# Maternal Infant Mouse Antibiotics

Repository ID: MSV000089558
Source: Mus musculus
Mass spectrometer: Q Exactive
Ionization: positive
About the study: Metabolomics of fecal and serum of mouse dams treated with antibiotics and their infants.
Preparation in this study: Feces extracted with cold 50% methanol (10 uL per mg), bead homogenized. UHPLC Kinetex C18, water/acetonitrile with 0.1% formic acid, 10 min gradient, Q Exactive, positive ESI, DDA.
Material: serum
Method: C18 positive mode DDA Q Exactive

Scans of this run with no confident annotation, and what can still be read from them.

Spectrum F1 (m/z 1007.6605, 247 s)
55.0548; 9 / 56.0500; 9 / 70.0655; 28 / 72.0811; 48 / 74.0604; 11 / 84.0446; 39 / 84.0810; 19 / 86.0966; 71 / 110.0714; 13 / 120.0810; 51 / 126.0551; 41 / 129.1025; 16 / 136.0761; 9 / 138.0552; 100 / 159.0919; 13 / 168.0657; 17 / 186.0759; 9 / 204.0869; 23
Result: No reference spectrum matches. No formula scored well. Fragments with one fitting formula: 168.0657 C8H10NO3+, 159.0919 C10H11N2+, 138.0552 C7H8NO2+, 136.0761 C8H10NO+, 129.1025 C6H13N2O+, 126.0551 C6H8NO2+, 120.0810 C8H10N+, 110.0714 C5H8N3+, 86.0966 C5H12N+, 84.0810 C5H10N+, 84.0446 C4H6NO+, 74.0604 C3H8NO+, 72.0811 C4H10N+, 70.0655 C4H8N+, 56.0500 C3H6N+, 55.0548 C4H7+. Often a marker: 120.0810 (phenylalanine immonium), 86.0966 (leucine or isoleucine immonium), 84.0810 (lysine or pipecolate immonium); isomers are possible.

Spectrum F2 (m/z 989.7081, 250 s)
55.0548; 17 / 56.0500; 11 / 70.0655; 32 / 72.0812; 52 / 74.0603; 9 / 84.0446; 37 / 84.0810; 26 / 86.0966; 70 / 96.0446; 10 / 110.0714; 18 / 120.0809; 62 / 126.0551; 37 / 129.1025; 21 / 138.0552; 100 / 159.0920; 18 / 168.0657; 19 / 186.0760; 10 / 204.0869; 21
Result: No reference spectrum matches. No formula scored well. Fragments with one fitting formula: 168.0657 C8H10NO3+, 159.0920 C10H11N2+, 138.0552 C7H8NO2+, 129.1025 C6H13N2O+, 126.0551 C6H8NO2+, 120.0809 C8H10N+, 110.0714 C5H8N3+, 96.0446 C5H6NO+, 86.0966 C5H12N+, 84.0810 C5H10N+, 84.0446 C4H6NO+, 74.0603 C3H8NO+, 72.0812 C4H10N+, 70.0655 C4H8N+, 56.0500 C3H6N+. Often a marker: 159.0920 (tryptophan immonium), 120.0809 (phenylalanine immonium), 110.0714 (histidine immonium); isomers are possible.

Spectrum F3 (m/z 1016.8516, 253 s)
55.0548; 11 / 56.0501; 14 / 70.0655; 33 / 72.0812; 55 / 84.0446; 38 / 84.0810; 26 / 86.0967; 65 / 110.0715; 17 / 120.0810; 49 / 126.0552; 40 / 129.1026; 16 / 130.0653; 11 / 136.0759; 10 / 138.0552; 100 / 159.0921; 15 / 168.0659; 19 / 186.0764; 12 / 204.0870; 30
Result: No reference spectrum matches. No formula scored well. Fragments with one fitting formula: 168.0659 C8H10NO3+, 159.0921 C10H11N2+, 138.0552 C7H8NO2+, 136.0759 C8H10NO+, 130.0653 C9H8N+, 129.1026 C6H13N2O+, 126.0552 C6H8NO2+, 120.0810 C8H10N+, 110.0715 C5H8N3+, 86.0967 C5H12N+, 84.0810 C5H10N+, 84.0446 C4H6NO+, 72.0812 C4H10N+, 70.0655 C4H8N+, 55.0548 C4H7+. Often a marker: 159.0921 (tryptophan immonium), 120.0810 (phenylalanine immonium), 110.0715 (histidine immonium); isomers are possible.

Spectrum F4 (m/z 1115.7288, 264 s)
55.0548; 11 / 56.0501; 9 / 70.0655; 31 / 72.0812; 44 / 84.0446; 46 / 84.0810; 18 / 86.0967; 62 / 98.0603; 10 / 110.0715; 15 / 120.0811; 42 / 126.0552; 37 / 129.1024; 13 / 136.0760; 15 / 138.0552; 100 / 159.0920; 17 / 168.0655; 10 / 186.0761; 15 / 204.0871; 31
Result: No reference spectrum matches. No formula scored well. Fragments with one fitting formula: 168.0655 C8H10NO3+, 159.0920 C10H11N2+, 138.0552 C7H8NO2+, 136.0760 C8H10NO+, 129.1024 C6H13N2O+, 126.0552 C6H8NO2+, 120.0811 C8H10N+, 110.0715 C5H8N3+, 98.0603 C5H8NO+, 86.0967 C5H12N+, 84.0810 C5H10N+, 84.0446 C4H6NO+, 72.0812 C4H10N+, 70.0655 C4H8N+, 55.0548 C4H7+. Often a marker: 159.0920 (tryptophan immonium), 120.0811 (phenylalanine immonium), 110.0715 (histidine immonium); isomers are possible.

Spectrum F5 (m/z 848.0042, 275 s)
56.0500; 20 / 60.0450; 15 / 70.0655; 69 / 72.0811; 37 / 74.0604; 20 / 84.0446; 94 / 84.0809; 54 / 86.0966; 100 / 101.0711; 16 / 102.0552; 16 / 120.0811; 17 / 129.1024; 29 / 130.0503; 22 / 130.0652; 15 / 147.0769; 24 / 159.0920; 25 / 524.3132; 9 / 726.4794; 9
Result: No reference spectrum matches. No formula scored well. Fragments with one fitting formula: 159.0920 C10H11N2+, 147.0769 C5H11N2O3+, 130.0652 C9H8N+, 130.0503 C5H8NO3+, 129.1024 C6H13N2O+, 120.0811 C8H10N+, 102.0552 C4H8NO2+, 101.0711 C4H9N2O+, 86.0966 C5H12N+, 84.0809 C5H10N+, 84.0446 C4H6NO+, 74.0604 C3H8NO+, 72.0811 C4H10N+, 70.0655 C4H8N+, 60.0450 C2H6NO+, 56.0500 C3H6N+. Often a marker: 159.0920 (tryptophan immonium), 130.0652 (indole methylene), 120.0811 (phenylalanine immonium); isomers are possible.

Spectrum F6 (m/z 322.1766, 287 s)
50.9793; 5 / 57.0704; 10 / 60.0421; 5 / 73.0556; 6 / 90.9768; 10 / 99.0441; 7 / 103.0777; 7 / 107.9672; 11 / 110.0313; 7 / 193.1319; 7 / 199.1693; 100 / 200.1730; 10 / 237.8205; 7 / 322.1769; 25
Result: Best ion formula, uncertain: C16H24N3O4+. This ion alone may not settle the call.

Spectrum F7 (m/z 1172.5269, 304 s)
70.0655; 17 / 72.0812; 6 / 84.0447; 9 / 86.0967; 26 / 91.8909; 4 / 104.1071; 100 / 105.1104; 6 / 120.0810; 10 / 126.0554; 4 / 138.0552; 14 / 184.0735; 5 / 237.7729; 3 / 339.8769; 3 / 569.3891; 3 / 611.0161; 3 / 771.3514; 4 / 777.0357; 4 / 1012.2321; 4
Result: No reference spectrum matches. No formula scored well. Fragments with one fitting formula: 138.0552 C7H8NO2+, 120.0810 C8H10N+, 104.1071 C5H14NO+, 86.0967 C5H12N+, 84.0447 C4H6NO+, 72.0812 C4H10N+, 70.0655 C4H8N+. Often a marker: 104.1071 (choline), 70.0655 (proline immonium); isomers are possible.

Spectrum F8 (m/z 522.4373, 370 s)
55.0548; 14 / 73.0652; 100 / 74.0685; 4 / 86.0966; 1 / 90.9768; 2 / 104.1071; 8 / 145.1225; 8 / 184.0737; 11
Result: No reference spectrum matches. Formula candidates: C28H60NO7+ 0.79. If C28H60NO7+: fragments: 145.1225 C8H17O2+, 73.0652 C4H9O+, 55.0548 C4H7+.

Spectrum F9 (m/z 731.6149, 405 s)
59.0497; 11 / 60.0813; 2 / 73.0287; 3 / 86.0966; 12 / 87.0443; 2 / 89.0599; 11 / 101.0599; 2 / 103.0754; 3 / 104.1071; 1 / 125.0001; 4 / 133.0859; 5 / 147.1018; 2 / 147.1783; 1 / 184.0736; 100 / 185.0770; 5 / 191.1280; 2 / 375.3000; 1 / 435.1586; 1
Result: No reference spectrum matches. No formula scored well. Fragments with one fitting formula: 133.0859 C6H13O3+, 89.0599 C4H9O2+, 86.0966 C5H12N+, 59.0497 C3H7O+.

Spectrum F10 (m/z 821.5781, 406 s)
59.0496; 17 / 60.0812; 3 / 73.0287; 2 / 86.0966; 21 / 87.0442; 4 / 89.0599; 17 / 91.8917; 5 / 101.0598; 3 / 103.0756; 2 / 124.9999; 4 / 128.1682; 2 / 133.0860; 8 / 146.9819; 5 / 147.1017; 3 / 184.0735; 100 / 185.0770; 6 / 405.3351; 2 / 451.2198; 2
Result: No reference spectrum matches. No formula scored well. Fragments with one fitting formula: 133.0860 C6H13O3+, 89.0599 C4H9O2+, 86.0966 C5H12N+, 59.0496 C3H7O+. Often a marker: 89.0599 (polyethylene glycol unit); isomers are possible.

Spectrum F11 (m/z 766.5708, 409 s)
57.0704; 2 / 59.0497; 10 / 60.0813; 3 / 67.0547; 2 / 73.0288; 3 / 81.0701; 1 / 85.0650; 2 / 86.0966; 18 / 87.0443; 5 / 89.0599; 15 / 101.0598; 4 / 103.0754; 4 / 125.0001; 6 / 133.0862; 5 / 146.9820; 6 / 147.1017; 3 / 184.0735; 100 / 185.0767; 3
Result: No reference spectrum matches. No formula scored well. Fragments with one fitting formula: 133.0862 C6H13O3+, 89.0599 C4H9O2+, 86.0966 C5H12N+, 59.0497 C3H7O+.

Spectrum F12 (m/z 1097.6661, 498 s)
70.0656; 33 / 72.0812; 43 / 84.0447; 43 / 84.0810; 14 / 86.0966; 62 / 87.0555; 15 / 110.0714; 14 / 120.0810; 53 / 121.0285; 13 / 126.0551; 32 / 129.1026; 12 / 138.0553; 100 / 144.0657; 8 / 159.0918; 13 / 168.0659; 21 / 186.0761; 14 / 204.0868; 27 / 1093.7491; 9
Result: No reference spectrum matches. No formula scored well. Fragments with one fitting formula: 168.0659 C8H10NO3+, 159.0918 C10H11N2+, 144.0657 C6H10NO3+, 138.0553 C7H8NO2+, 129.1026 C6H13N2O+, 126.0551 C6H8NO2+, 120.0810 C8H10N+, 110.0714 C5H8N3+, 87.0555 C3H7N2O+, 86.0966 C5H12N+, 84.0810 C5H10N+, 84.0447 C4H6NO+, 72.0812 C4H10N+, 70.0656 C4H8N+. Often a marker: 120.0810 (phenylalanine immonium), 86.0966 (leucine or isoleucine immonium), 84.0447 (glutamate or glutamine fragment); isomers are possible.
